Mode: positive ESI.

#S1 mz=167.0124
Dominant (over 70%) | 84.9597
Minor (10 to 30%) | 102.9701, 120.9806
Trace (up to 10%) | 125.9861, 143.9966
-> Reads as inorganic or metal-containing ion. It comes off at 4.9 min.

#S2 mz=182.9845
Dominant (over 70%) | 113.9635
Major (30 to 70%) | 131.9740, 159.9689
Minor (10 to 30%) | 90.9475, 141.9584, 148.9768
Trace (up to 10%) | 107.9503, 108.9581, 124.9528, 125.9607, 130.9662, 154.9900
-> Reads as iron adduct ion (FeC5H7N2O2+). It comes off at 4.9 min.

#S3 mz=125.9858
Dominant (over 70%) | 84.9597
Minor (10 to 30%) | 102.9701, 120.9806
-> Reads as calcium adduct ion (CaC3H4NO2+). It comes off at 5.0 min.

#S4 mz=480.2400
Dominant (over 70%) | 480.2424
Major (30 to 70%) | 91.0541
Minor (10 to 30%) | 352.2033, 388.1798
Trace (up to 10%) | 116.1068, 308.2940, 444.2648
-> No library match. Formula candidates: C25H38NO6S+ 0.47. Small ions: 91.0541 C7H7+. Often a marker: 91.0541 (benzyl or tropylium); isomers are possible. It comes off at 5.0 min.

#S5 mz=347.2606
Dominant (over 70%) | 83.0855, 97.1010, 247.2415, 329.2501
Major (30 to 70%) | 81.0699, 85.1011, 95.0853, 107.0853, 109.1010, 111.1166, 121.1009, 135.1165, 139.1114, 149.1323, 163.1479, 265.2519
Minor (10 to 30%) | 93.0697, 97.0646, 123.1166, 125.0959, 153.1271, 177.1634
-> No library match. Formula candidates: C19H39O3S+ 0.72. Top candidate: [M+H]+ of C19H38O3S. Assuming C19H39O3S+: fragments: 329.2501 C19H37O2S+, 265.2519 C18H33O+, 247.2415 C18H31+, 177.1634 C13H21+, 163.1479 C12H19+, 153.1271 C10H17O+, 149.1323 C11H17+, 139.1114 C9H15O+, 135.1165 C10H15+, 125.0959 C8H13O+, 123.1166 C9H15+, 121.1009 C9H13+, 111.1166 C8H15+, 109.1010 C8H13+, 107.0853 C8H11+, 97.1010 C7H13+, 97.0646 C6H9O+, 95.0853 C7H11+, 93.0697 C7H9+, 85.1011 C6H13+, 83.0855 C6H11+, 81.0699 C6H9+. Mass differences fit H2O to 329.2501. It comes off at 5.0 min.

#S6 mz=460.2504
Dominant (over 70%) | 180.0111 [C8H6NO2S+]
Minor (10 to 30%) | 216.1380 [C14H18NO+], 270.1483 [C17H20NO2+]
Trace (up to 10%) | 146.0597 [C9H8NO+]
-> Best ion formula, uncertain: C26H38NO4S+. It comes off at 5.0 min.

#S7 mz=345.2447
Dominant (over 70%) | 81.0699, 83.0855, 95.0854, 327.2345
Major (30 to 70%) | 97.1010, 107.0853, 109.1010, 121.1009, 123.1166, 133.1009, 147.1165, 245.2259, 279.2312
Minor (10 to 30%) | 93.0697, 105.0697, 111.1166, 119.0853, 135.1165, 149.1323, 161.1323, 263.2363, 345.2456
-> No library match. Formula candidates: C19H37O3S+ 0.74. Assuming C19H37O3S+: peaks explained: 327.2345 C19H35O2S+, 279.2312 C18H31O2+, 263.2363 C18H31O+, 245.2259 C18H29+, 161.1323 C12H17+, 149.1323 C11H17+, 147.1165 C11H15+, 135.1165 C10H15+, 133.1009 C10H13+, 123.1166 C9H15+, 121.1009 C9H13+, 119.0853 C9H11+, 111.1166 C8H15+, 109.1010 C8H13+, 107.0853 C8H11+, 105.0697 C8H9+, 97.1010 C7H13+, 95.0854 C7H11+, 93.0697 C7H9+, 83.0855 C6H11+, 81.0699 C6H9+. Mass differences fit H2O to 327.2345. It comes off at 5.1 min.

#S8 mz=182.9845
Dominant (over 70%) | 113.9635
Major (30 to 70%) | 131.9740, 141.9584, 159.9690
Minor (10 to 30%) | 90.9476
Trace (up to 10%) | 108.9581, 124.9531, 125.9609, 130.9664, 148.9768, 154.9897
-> Reads as iron adduct ion (FeC5H7N2O2+). It comes off at 5.1 min.

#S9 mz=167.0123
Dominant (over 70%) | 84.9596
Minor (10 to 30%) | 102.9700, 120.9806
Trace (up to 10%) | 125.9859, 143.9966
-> Reads as inorganic or metal-containing ion. It comes off at 5.1 min.

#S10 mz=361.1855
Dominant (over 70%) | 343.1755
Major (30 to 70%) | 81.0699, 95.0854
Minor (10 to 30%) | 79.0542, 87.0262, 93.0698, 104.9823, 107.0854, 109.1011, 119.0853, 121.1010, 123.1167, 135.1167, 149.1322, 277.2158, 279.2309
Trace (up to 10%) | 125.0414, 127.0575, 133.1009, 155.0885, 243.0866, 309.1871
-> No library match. Formula candidates: C17H29O8+ 0.85; C18H33O3S2+ 0.12. Top candidate: [M+H]+ of C17H28O8. Assuming C17H29O8+: assigned ions: 343.1755 C17H27O7+, 243.0866 C11H15O6+, 149.1322 C11H17+, 135.1167 C10H15+, 133.1009 C10H13+, 123.1167 C9H15+, 121.1010 C9H13+, 119.0853 C9H11+, 109.1011 C8H13+, 107.0854 C8H11+, 104.9823 C2HO5+, 95.0854 C7H11+, 93.0698 C7H9+, 81.0699 C6H9+, 79.0542 C6H7+. Mass differences fit H2O to 343.1755. It comes off at 5.1 min.

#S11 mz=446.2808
Dominant (over 70%) | 446.2810 [precursor]
Major (30 to 70%) | 354.2188 [C20H33ClNO2+ loss of C7H8]
Minor (10 to 30%) | 91.0540 [C7H7+]
Trace (up to 10%) | 267.1501 [C16H24ClO+]
-> [M]+ of C27H41ClNO2; best candidate, uncertain: Strepthonium A, CC(C)(C)CC(C)(C)c1ccc(OCCOCC[N+](C)(C)Cc2ccccc2)c(Cl)c1. It comes off at 5.2 min.
Ranked candidates for C27H41ClNO2 [M]+: Strepthonium A, CC(C)(C)CC(C)(C)c1ccc(OCCOCC[N+](C)(C)Cc2ccccc2)c(Cl)c1, p=0.65; something else, p=0.35

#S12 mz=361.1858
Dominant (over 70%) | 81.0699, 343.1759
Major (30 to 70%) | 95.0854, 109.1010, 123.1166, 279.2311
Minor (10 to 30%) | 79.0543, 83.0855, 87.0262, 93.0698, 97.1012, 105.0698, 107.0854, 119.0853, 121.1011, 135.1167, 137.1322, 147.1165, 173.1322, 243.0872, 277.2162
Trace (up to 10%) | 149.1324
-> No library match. Formula candidates: C18H25N4O4+ 0.49; C17H29O8+ 0.44. Mass differences fit H2O to 343.1759. Small ions: 149.1324 C11H17+, 147.1165 C11H15+, 137.1322 C10H17+, 135.1167 C10H15+, 123.1166 C9H15+, 121.1011 C9H13+, 119.0853 C9H11+, 109.1010 C8H13+, 107.0854 C8H11+, 105.0698 C8H9+, 97.1012 C7H13+, 95.0854 C7H11+, 93.0698 C7H9+, 83.0855 C6H11+, 81.0699 C6H9+, 79.0543 C6H7+. It comes off at 5.3 min.

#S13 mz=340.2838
Dominant (over 70%) | 277.2155 [C18H29O2+ loss of C2H9NO]
Major (30 to 70%) | 294.1880
Minor (10 to 30%) | 81.0699 [C6H9+], 93.0697 [C7H9+], 95.0852 [C7H11+], 99.0803 [C6H11O+], 105.0698 [C8H9+], 109.1011 [C8H13+], 121.1010 [C9H13+], 133.1011 [C10H13+], 135.1166 [C10H15+], 151.1115 [C10H15O+], 161.1325 [C12H17+], 162.1359, 167.1065 [C10H15O2+], 179.1428 [C12H19O+], 295.2270 [C18H31O3+ loss of C2H7N], 323.3124
Trace (up to 10%) | 79.0543 [C6H7+], 125.0958 [C8H13O+], 149.1323 [C11H17+], 205.1413
-> Ion C20H38NO3+, likely [M+NH4]+ of C20H34O3; structure open. It comes off at 5.3 min.

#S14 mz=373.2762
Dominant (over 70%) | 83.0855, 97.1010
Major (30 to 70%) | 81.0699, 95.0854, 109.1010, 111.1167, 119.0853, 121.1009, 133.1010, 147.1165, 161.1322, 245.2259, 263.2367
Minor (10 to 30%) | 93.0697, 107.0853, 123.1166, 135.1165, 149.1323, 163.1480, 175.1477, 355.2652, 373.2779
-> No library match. Formula candidates: C21H41O3S+ 0.68. Assuming C21H41O3S+: peaks explained: 355.2652 C21H39O2S+, 263.2367 C18H31O+, 245.2259 C18H29+, 175.1477 C13H19+, 163.1480 C12H19+, 161.1322 C12H17+, 149.1323 C11H17+, 147.1165 C11H15+, 135.1165 C10H15+, 133.1010 C10H13+, 123.1166 C9H15+, 121.1009 C9H13+, 119.0853 C9H11+, 111.1167 C8H15+, 109.1010 C8H13+, 107.0853 C8H11+, 97.1010 C7H13+, 95.0854 C7H11+, 93.0697 C7H9+, 83.0855 C6H11+, 81.0699 C6H9+. Mass differences fit H2O to 355.2652. It comes off at 5.3 min.

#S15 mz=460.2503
Dominant (over 70%) | 164.0162 [C8H6NOS+], 216.1381 [C14H18NO+]
Major (30 to 70%) | 146.0598 [C9H8NO+]
Minor (10 to 30%) | 81.0699 [C6H9+], 83.0855 [C6H11+], 95.0854 [C7H11+], 97.0105 [C5H5S+], 132.0441 [C8H6NO+], 191.0886 [C12H15S+], 209.0993 [C12H17OS+], 279.2313 [C18H31O2+], 424.2297 [C26H34NO2S+ loss of 2 H2O]
Trace (up to 10%) | 109.1012 [C8H13+], 111.0803 [C7H11O+], 130.0648 [C9H8N+], 137.1319 [C10H17+], 173.1318 [C13H17+], 227.1096 [C12H19O2S+], 277.2150 [C18H29O2+], 291.1769 [C18H27OS+], 354.1509, 396.2340 [C25H34NOS+ loss of CH2O2 + H2O]
-> Best ion formula, uncertain: C26H38NO4S+. It comes off at 5.3 min.

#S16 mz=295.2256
Dominant (over 70%) | 277.2154 [C18H29O2+ loss of H2O]
Major (30 to 70%) | 93.0697 [C7H9+], 151.1115 [C10H15O+]
Minor (10 to 30%) | 79.0543 [C6H7+], 81.0335 [C5H5O+], 81.0699 [C6H9+], 91.0540 [C7H7+], 95.0490 [C6H7O+], 95.0853 [C7H11+], 105.0697 [C8H9+], 107.0853 [C8H11+], 109.1010 [C8H13+], 121.1009 [C9H13+], 125.0958 [C8H13O+], 133.1009 [C10H13+], 135.1165 [C10H15+], 147.1165 [C11H15+], 149.1323 [C11H17+], 161.1322 [C12H17+], 241.1945 [C18H25+ loss of 3 H2O]
Trace (up to 10%) | 83.0491 [C5H7O+], 119.0853 [C9H11+]
-> Tentatively the lipid FA 18:3;O (C18H30O3, [M+H]+). It comes off at 5.4 min.

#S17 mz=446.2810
Dominant (over 70%) | 446.2814 [precursor]
Major (30 to 70%) | 354.2191 [C20H33ClNO2+ loss of C7H8]
Minor (10 to 30%) | 91.0541 [C7H7+]
Trace (up to 10%) | 267.1506
-> [M]+ of C27H41ClNO2; best candidate, uncertain: Strepthonium A, CC(C)(C)CC(C)(C)c1ccc(OCCOCC[N+](C)(C)Cc2ccccc2)c(Cl)c1. It comes off at 5.4 min.
Ranked candidates for C27H41ClNO2 [M]+: Strepthonium A, CC(C)(C)CC(C)(C)c1ccc(OCCOCC[N+](C)(C)Cc2ccccc2)c(Cl)c1, p=0.65; something else, p=0.35

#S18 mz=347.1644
Dominant (over 70%) | 347.1642 [precursor]
Minor (10 to 30%) | 81.0698 [C6H9+], 329.2476
Trace (up to 10%) | 79.0543 [C6H7+], 83.0854 [C6H11+], 93.0698 [C7H9+], 95.0852 [C7H11+], 97.1009 [C7H13+], 105.0700 [C8H9+], 107.0852 [C8H11+], 109.1010 [C8H13+], 119.0846 [C9H11+], 121.1006 [C9H13+], 123.9641, 135.1164 [C10H15+], 149.0959 [C10H13O+], 161.1327 [C12H17+], 163.1480 [C12H19+], 173.1323 [C13H17+], 191.0735 [C8H15O3S+], 311.2018, 329.2125
-> Ion C18H28NaO3S+, likely [M+Na]+ of C18H28O3S; structure open. Another ion of the same compound would help confirm this. It comes off at 5.5 min.

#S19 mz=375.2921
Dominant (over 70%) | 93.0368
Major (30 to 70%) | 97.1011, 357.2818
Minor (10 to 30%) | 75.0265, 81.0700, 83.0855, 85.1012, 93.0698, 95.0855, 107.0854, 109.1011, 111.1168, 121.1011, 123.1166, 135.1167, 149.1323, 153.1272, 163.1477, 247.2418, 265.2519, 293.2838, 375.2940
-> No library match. Formula candidates: C21H43O3S+ 0.90. Top candidate: [M+H]+ of C21H42O3S. Assuming C21H43O3S+: main product ions: 357.2818 C21H41O2S+, 293.2838 C20H37O+, 265.2519 C18H33O+, 247.2418 C18H31+, 163.1477 C12H19+, 153.1272 C10H17O+, 149.1323 C11H17+, 135.1167 C10H15+, 123.1166 C9H15+, 121.1011 C9H13+, 111.1168 C8H15+, 109.1011 C8H13+, 107.0854 C8H11+, 97.1011 C7H13+, 95.0855 C7H11+, 93.0698 C7H9+, 93.0368 C3H9OS+, 85.1012 C6H13+, 83.0855 C6H11+, 81.0700 C6H9+, 75.0265 C3H7S+. Mass differences fit H2O to 357.2818. It comes off at 5.6 min.

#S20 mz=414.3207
Dominant (over 70%) | 121.0646 [C8H9O+], 271.1534 [C14H23O5+]
Major (30 to 70%) | 89.0596, 165.0908 [C10H13O2+]
Minor (10 to 30%) | 85.1012 [C6H13+], 133.0647 [C9H9O+], 133.0857, 209.1169 [C12H17O3+], 291.2310, 397.2944 [C23H41O5+ loss of NH3]
Trace (up to 10%) | 91.0541 [C7H7+], 93.0698 [C7H9+], 119.0854 [C9H11+], 135.0805, 147.0802 [C10H11O+], 149.0961, 177.1119, 183.1012 [C10H15O3+], 247.1328, 247.2047, 346.2404, 351.2357
-> Ion C23H44NO5+, likely [M+NH4]+ of C23H40O5; structure open. It comes off at 5.7 min.
Ranked candidates for C23H40O5 [M+NH4]+: CCCCCCC(C)(C)c1ccc(OCCOCCOCCOCCO)cc1, p=0.30; something else, p=0.70

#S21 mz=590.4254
Dominant (over 70%) | 89.0596
Major (30 to 70%) | 121.0647 [C8H9O+], 133.0857, 291.2315 [C19H31O2+]
Minor (10 to 30%) | 85.1011 [C6H13+], 87.0440 [C4H7O2+], 135.0802 [C9H11O+], 147.0804 [C10H11O+], 149.0961 [C10H13O+], 165.0905 [C10H13O2+], 177.1119, 209.1178 [C12H17O3+], 247.2057 [C17H27O+], 573.3979 [C31H57O9+ loss of NH3]
Trace (up to 10%) | 91.0543 [C7H7+], 93.0698, 163.1114 [C11H15O+], 447.2569 [C22H39O9+]
-> Tentatively CCCCCCCCCc1ccc(OCCOCCOCCOCCOCCOCCOCCOCCO)cc1 or a related isomer (C31H56O9, [M+NH4]+). Likely class: Phenol ethers. It comes off at 5.7 min.
Ranked candidates for C31H56O9 [M+NH4]+: CCCCCCCCCc1ccc(OCCOCCOCCOCCOCCOCCOCCOCCO)cc1, p=0.30; CCCCCCC(C)(C)c1ccc(OCCOCCOCCOCCOCCOCCOCCOCCO)cc1, p=0.20; something else, p=0.50

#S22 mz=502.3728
Dominant (over 70%) | 89.0596, 121.0646 [C8H9O+]
Major (30 to 70%) | 133.0857, 165.0909 [C10H13O2+], 291.2311, 359.2061 [C18H31O7+]
Minor (10 to 30%) | 85.1010 [C6H13+], 135.0804 [C9H11O+], 147.0802 [C10H11O+], 149.0959 [C10H13O+], 177.1121, 209.1170 [C12H17O3+], 247.2054 [C17H27O+], 485.3460 [C27H49O7+ loss of NH3]
Trace (up to 10%) | 87.0440 [C4H7O2+], 93.0699 [C7H9+], 119.0488 [C8H7O+], 119.0853 [C9H11+], 163.1116 [C11H15O+], 271.1530 [C14H23O5+], 315.1796, 335.2581
-> Tentatively CCCCCCCCCc1ccc(OCCOCCOCCOCCOCCOCCO)cc1 or a related isomer (C27H48O7, [M+NH4]+). It comes off at 5.7 min.
Ranked candidates for C27H48O7 [M+NH4]+: CCCCCCC(C)(C)c1ccc(OCCOCCOCCOCCOCCOCCO)cc1, p=0.21; CCCCCCCCCc1ccc(OCCOCCOCCOCCOCCOCCO)cc1, p=0.14; something else, p=0.65

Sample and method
Sample origin: Homo sapiens
MS platform: Q Exactive
Sample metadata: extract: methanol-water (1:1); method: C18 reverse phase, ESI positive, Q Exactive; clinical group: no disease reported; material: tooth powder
Study: phase2 1000 teeth
Repository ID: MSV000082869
